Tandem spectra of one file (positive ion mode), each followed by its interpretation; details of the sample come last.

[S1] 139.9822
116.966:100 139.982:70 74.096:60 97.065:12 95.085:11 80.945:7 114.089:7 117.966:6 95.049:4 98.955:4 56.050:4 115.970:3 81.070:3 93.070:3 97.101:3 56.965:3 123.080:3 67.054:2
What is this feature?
Reads as inorganic or metal-containing ion. This scan alone may not settle the call. (p = 0.78). RT 102 s.

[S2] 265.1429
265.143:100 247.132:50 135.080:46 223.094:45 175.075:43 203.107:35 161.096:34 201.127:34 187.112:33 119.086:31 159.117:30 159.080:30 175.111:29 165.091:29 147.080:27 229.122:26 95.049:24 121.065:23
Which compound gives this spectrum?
C15H21O4+; most likely C15H20O4 as [M+H]+. No structure assigned. (p = 0.83). RT 91 s.
Peaks:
  95.049 C6H7O+
  119.086 C9H11+
  121.065 C8H9O+
  135.080 C9H11O+
  147.080 C10H11O+
  159.080 C11H11O+
  159.117 C12H15+
  161.096 C11H13O+
  165.091 C10H13O2+
  175.075 C11H11O2+ (C4H10O2 lost)
  175.111 C12H15O+ (C3H6O3 lost)
  187.112 C13H15O+ (C2H6O3 lost)
  201.127 C14H17O+ (CH2O2 + H2O lost)
  203.107 C13H15O2+ (C2H6O2 lost)
  229.122 C15H17O2+ (2 H2O lost)
  247.132 C15H19O3+ (H2O lost)
  265.143 C15H21O4+ (precursor)

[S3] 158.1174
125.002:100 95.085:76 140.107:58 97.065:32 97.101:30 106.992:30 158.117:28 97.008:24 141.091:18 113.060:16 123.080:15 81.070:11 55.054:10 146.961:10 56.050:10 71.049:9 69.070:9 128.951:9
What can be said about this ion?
The ion is C8H16NO2+. (p = 0.99). RT 103 s.
Peaks:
  55.054 C4H7+
  56.050 C3H6N+
  69.070 C5H9+ (C3H7NO2 lost)
  71.049 C4H7O+ (C4H9NO lost)
  81.070 C6H9+ (C2H7NO2 lost)
  95.085 C7H11+ (CH5NO2 lost)
  97.065 C6H9O+ (C2H7NO lost)
  97.101 C7H13+ (CH3NO2 lost)
  113.060 C6H9O2+ (C2H7N lost)
  123.080 C8H11O+ (H2O + NH3 lost)
  140.107 C8H14NO+ (H2O lost)
  141.091 C8H13O2+ (NH3 lost)
  158.117 C8H16NO2+ (precursor)

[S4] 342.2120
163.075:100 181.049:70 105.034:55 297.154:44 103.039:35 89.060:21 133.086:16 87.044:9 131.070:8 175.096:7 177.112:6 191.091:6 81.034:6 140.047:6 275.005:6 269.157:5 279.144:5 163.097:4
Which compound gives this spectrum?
C14H32NO8+; most likely C14H28O8 as [M+NH4]+. No structure assigned. (p = 0.87). RT 97 s.
Candidates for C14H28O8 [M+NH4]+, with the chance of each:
  CCOC(=O)COCCOCCOCCOCCOCCO (0.12)
  other (0.88)
Peaks:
  81.034 C5H5O+
  87.044 C4H7O2+
  89.060 C4H9O2+
  103.039 C4H7O3+
  105.034 C7H5O+
  131.070 C6H11O3+
  133.086 C6H13O3+
  163.075 C10H11O2+
  175.096 C8H15O4+
  177.112 C8H17O4+
  181.049 C9H9O4+
  279.144 C12H23O7+ (C2H9NO lost)
  297.154 C12H25O8+ (C2H7N lost)

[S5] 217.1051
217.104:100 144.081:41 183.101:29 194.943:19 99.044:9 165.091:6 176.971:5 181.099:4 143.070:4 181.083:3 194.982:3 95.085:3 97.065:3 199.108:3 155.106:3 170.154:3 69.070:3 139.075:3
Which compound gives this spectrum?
Fragments with one fitting formula: 155.106 C9H15O2+, 143.070 C7H11O3+, 99.044 C5H7O2+, 97.065 C6H9O+, 95.085 C7H11+. RT 90 s.

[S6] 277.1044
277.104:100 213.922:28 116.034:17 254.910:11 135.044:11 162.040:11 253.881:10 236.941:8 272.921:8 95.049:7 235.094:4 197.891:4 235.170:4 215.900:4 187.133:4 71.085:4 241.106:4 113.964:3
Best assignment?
Ion formula probably C13H18NaO5+. This scan alone may not settle the call. RT 103 s.

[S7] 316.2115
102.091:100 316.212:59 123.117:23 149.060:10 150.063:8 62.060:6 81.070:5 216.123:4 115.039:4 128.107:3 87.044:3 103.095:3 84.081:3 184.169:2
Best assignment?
C16H30NO5+; most likely C16H29NO5 as [M+H]+. No structure assigned. Class: Fatty Acyls. (p = 0.89). RT 104 s.
Candidates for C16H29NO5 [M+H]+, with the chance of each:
  COC(=O)CCC(=O)OCCN1C(C)(C)CC(O)CC1(C)C (0.11)
  CC1(C)CC(OC(=O)CCCC(=O)O)CC(C)(C)N1CCO (in silico) (0.03)
  COC(=O)CCC(=O)OC1CC(C)(C)N(CCO)C(C)(C)C1 (in silico) (0.03)
  other (0.83)
Peaks:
  62.060 C2H8NO+
  81.070 C6H9+
  102.091 C5H12NO+
  123.117 C9H15+
  149.060 C9H9O2+
  216.123 C10H18NO4+
  316.212 C16H30NO5+ (precursor)

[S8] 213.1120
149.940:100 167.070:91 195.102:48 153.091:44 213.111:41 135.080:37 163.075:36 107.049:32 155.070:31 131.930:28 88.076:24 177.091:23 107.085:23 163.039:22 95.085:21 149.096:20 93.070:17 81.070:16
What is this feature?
C11H17O4+; most likely C11H16O4 as [M+H]+. No structure assigned. (p = 0.97). RT 88 s.
Peaks:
  81.070 C6H9+
  93.070 C7H9+
  95.085 C7H11+
  107.049 C7H7O+
  107.085 C8H11+
  135.080 C9H11O+ (C2H6O3 lost)
  149.096 C10H13O+ (CH2O2 + H2O lost)
  153.091 C9H13O2+ (C2H4O2 lost)
  155.070 C8H11O3+ (C3H6O lost)
  163.075 C10H11O2+ (CH6O2 lost)
  167.070 C9H11O3+ (C2H6O lost)
  177.091 C11H13O2+ (2 H2O lost)
  195.102 C11H15O3+ (H2O lost)
  213.111 C11H17O4+ (precursor)

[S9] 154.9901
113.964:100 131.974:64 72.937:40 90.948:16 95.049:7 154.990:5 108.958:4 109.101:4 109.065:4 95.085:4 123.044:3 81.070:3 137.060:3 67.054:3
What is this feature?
Reads as inorganic or metal-containing ion. (p = 0.80). RT 100 s.

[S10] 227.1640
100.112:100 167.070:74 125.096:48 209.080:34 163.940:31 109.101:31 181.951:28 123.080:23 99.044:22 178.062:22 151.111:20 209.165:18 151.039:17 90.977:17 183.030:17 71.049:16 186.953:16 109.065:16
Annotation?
C13H23O3+; most likely C13H22O3 as [M+H]+. No structure assigned. RT 102 s.

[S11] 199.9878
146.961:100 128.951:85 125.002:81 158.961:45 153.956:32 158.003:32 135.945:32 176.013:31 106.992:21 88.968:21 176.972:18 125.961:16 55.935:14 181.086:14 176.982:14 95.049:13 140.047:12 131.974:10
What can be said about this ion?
Probably not a sample metabolite as such: iron adduct ion, FeC5H8N2O3+. (p = 0.95). RT 87 s.

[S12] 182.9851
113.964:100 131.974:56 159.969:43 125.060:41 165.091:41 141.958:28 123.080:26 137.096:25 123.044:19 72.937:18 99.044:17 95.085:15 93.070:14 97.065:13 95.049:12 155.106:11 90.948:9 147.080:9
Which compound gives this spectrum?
Probably not a sample metabolite as such: iron adduct ion, FeC5H7N2O2+. (p = 0.93). RT 86 s.

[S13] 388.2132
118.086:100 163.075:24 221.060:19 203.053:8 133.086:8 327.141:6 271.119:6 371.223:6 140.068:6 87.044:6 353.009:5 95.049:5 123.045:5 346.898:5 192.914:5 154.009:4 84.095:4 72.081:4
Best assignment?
Ion formula probably C22H30NO5+. This scan alone may not settle the call. (p = 0.75). RT 93 s.
Peaks:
  72.081 C4H10N+
  87.044 C4H7O2+
  95.049 C6H7O+
  118.086 C5H12NO2+
  163.075 C10H11O2+

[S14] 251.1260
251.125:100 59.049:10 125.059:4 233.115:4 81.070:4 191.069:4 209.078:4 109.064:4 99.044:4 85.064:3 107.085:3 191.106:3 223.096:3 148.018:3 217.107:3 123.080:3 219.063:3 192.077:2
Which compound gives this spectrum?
Ion formula probably C12H20NaO4+. This scan alone may not settle the call. (p = 0.61). RT 100 s.
Peaks:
  59.049 C3H7O+
  81.070 C6H9+
  85.064 C5H9O+
  99.044 C5H7O2+
  107.085 C8H11+
  109.064 C7H9O+
  123.080 C8H11O+
  125.059 C7H9O2+
  191.106 C12H15O2+ (H5NaO2 lost)
  209.078 C9H14NaO4+ (C3H6 lost)
  233.115 C12H18NaO3+ (H2O lost)
  251.125 C12H20NaO4+ (precursor)

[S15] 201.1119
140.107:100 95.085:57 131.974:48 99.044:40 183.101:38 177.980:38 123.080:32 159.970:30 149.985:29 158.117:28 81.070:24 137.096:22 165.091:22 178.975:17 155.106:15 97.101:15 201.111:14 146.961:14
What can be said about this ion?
Ion formula probably C10H17O4+. Some main peaks are unassigned, so the spectrum may be mixed. RT 86 s.

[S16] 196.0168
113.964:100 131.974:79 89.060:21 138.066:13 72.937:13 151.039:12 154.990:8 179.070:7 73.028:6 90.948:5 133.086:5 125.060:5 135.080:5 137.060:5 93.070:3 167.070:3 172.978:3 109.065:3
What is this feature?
Probably not a sample metabolite as such: iron adduct ion, FeC6H10N3O+. (p = 0.52). RT 106 s.

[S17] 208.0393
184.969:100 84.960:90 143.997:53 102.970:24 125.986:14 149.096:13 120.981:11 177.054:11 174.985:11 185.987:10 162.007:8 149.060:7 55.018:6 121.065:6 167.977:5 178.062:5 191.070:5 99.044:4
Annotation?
Fragments with one fitting formula: 55.018 C3H3O+. RT 85 s.

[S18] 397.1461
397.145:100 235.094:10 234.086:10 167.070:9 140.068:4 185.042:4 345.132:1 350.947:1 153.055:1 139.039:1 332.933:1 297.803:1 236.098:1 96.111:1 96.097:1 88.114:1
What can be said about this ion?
[M+Na]+ of C17H26O9; a weak lead is Dihydrosyringin, COc1cc(CCCO)cc(OC)c1OC1OC(CO)C(O)C(O)C1O or something close to it. (p = 0.50). RT 89 s.
Candidates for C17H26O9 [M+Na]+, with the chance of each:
  Dihydrosyringin, COc1cc(CCCO)cc(OC)c1OC1OC(CO)C(O)C(O)C1O (0.41)
  other (0.59)
Peaks:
  139.039 C7H7O3+
  153.055 C8H9O3+
  167.070 C9H11O3+
  185.042 C6H10NaO5+
  234.086 C11H15NaO4+•
  235.094 C11H16NaO4+
  397.145 C17H26NaO9+ (precursor)

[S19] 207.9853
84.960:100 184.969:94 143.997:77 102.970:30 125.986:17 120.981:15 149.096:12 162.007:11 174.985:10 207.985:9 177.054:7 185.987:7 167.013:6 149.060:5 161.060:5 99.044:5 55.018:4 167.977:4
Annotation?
Probably not a sample metabolite as such: calcium adduct ion, CaC6H6N3OS+. (p = 0.61). RT 96 s.

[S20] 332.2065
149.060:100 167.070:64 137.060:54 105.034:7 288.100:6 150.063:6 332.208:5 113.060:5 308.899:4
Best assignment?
C16H30NO6+; most likely C16H26O6 as [M+NH4]+. No structure assigned. This scan alone may not settle the call. (p = 0.71). RT 105 s.
Peaks:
  105.034 C7H5O+
  113.060 C6H9O2+
  137.060 C8H9O2+
  149.060 C9H9O2+
  167.070 C9H11O3+
  332.208 C16H30NO6+ (precursor)

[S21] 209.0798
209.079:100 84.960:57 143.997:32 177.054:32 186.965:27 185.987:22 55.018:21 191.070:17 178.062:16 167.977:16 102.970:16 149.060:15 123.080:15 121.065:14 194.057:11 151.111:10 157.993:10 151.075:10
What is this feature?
Neutral losses: H2O to 191.070, CH4O to 177.054, C2H4O2 to 149.060, C3H2O3 to 123.080. Fragments with one fitting formula: 123.080 C8H11O+, 121.065 C8H9O+, 55.018 C3H3O+. RT 105 s.

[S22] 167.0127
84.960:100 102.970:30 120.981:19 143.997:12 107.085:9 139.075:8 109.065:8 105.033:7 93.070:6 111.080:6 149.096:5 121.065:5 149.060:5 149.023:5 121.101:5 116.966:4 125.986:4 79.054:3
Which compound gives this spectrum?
Reads as inorganic or metal-containing ion. (p = 0.80). RT 101 s.

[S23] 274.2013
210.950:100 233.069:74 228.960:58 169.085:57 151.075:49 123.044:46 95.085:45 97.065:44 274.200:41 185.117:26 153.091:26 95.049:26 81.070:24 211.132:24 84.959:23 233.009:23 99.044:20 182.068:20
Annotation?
Ion formula probably C14H28NO4+. RT 98 s.

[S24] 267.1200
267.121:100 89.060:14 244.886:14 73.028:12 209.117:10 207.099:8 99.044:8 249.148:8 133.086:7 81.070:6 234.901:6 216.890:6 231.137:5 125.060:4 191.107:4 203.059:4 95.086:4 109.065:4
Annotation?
C12H20NaO5+; most likely C12H20O5 as [M+Na]+. No structure assigned. This scan alone may not settle the call. (p = 0.81). RT 102 s.
Peaks:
  73.028 C3H5O2+
  81.070 C6H9+
  89.060 C4H9O2+
  95.086 C7H11+
  99.044 C5H7O2+
  109.065 C7H9O+
  125.060 C7H9O2+
  133.086 C6H13O3+
  191.107 C12H15O2+ (H5NaO3 lost)
  207.099 C10H16NaO3+ (C2H4O2 lost)
  209.117 C12H17O3+ (H3NaO2 lost)
  267.121 C12H20NaO5+ (precursor)

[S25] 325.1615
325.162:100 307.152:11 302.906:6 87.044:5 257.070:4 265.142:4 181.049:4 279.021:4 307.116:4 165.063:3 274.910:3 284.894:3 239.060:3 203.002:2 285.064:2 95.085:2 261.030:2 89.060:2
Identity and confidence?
C15H26NaO6+; most likely C15H26O6 as [M+Na]+. No structure assigned. RT 87 s.

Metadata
Source given for the study: built environment
MS platform: Q Exactive
Setting: research building
Surface location: building_door_handle
Extract: 50% ethanol
Material: metal surface swab
Method: C18 positive ESI Q Exactive Plus
Title: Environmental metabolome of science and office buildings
